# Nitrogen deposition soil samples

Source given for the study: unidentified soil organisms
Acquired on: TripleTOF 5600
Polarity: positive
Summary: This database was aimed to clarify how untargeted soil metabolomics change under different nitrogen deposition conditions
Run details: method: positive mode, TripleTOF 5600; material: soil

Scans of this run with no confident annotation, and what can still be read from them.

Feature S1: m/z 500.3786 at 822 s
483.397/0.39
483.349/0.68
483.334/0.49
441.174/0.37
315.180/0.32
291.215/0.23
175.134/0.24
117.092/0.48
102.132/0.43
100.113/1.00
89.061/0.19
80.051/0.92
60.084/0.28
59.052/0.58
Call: Tentative composition C24H54NO9+.

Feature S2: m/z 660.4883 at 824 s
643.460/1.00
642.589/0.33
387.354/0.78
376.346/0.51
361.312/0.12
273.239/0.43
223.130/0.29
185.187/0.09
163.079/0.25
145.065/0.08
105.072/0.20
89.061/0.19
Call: Mass differences fit NH3 to 643.460. Low-mass fragments fit 89.061 C4H9O2+.

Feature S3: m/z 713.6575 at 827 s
713.660/0.20 C46H85N2O3+ (precursor)
696.634/0.07 C46H82NO3+ (loss of NH3)
695.644/1.00 C46H83N2O2+ (loss of H2O)
668.617/0.09
431.396/0.11
414.374/0.45 C28H48NO+
412.359/0.09 C28H46NO+
401.350/0.22 C26H45N2O+
387.331/0.06 C26H43O2+
386.340/0.15 C26H44NO+
384.337/0.09
384.320/0.14
355.304/0.06 C25H39O+
105.073/0.07
Call: Tentative composition C46H85N2O3+.

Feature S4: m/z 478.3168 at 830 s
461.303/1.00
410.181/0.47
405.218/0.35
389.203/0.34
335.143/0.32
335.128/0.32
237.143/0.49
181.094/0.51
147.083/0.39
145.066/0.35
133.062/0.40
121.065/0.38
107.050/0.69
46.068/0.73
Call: Not annotated.

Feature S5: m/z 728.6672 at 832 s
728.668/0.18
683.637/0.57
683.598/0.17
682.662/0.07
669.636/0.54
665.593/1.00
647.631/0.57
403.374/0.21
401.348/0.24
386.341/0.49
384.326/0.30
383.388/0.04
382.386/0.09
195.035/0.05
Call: Formula candidates: C44H91NO4P+ (94% of fragment height).

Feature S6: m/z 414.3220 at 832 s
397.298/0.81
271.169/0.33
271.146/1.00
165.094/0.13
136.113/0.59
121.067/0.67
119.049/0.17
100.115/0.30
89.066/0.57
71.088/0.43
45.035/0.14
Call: Mass differences fit NH3 to 397.298. Low-mass fragments fit 136.113 C9H14N+, 45.035 C2H5O+.

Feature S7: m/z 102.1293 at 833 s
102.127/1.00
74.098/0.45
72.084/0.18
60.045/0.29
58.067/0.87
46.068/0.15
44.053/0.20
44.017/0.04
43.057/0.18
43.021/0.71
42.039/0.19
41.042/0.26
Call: Ion C6H16N+, likely [M+H]+ of C6H15N; structure open.

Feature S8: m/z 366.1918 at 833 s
181.083/0.53
177.109/0.09
163.076/0.06 C10H11O2+
133.089/0.10
133.064/1.00 C9H9O+
121.059/0.05
107.050/0.43 C7H7O+
105.069/0.21 C8H9+
99.045/0.19 C5H7O2+
91.055/0.06 C7H7+
89.061/0.19 C4H9O2+
85.100/0.08 C6H13+
71.086/0.06 C5H11+
57.070/0.13 C4H9+
Call: Tentative composition C19H28NO6+.
Structure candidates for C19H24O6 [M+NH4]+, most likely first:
- OC(COCOCC(O)COc1ccccc1)COc1ccccc1 (0.22)
- Bisphenol F Bis(2,3-dihydroxypropyl) Ether, OCC(O)COc1ccc(Cc2ccc(OCC(O)CO)cc2)cc1 (0.08)
- something else (0.70)

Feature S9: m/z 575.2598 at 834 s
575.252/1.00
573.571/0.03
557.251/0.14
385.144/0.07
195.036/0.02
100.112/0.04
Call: Mass differences fit H2O to 557.251. Low-mass fragments fit 100.112 C6H14N+.

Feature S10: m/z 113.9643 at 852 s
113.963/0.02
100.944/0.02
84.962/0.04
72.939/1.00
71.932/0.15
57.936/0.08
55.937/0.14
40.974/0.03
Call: Reads as inorganic or metal-containing ion.

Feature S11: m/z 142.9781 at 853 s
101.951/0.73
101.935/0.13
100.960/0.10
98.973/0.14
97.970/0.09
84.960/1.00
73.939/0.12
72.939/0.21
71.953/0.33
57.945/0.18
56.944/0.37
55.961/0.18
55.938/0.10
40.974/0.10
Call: Reads as inorganic or metal-containing ion.

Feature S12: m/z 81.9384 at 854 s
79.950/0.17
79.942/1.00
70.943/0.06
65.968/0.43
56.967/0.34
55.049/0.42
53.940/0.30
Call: Reads as inorganic or metal-containing ion. This scan alone may not settle the call.

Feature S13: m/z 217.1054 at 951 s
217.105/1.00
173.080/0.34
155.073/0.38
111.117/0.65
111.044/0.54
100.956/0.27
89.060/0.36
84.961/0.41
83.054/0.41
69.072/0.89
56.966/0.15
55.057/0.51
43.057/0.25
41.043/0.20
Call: Low-mass fragments fit 89.060 C4H9O2+.
